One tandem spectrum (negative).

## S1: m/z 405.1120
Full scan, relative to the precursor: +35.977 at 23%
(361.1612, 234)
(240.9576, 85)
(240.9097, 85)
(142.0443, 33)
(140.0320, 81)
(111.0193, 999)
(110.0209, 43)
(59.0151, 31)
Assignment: Low-mass fragments fit 111.0193 C4H3N2O2-. Tentative formulas, best first: C15H21N2O11- 0.08. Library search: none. RT = 309 s Energy setting: 30.

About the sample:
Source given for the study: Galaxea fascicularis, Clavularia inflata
MS platform: ABI Sciex 6600 TripleTOF
Study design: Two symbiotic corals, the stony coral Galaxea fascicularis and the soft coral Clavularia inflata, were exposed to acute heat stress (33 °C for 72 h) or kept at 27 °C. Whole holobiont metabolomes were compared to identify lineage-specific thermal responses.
Method: HILIC, negative mode
Treatment: heat stress (33 °C)
Material: whole coral holobiont
Time: 72 h
Study: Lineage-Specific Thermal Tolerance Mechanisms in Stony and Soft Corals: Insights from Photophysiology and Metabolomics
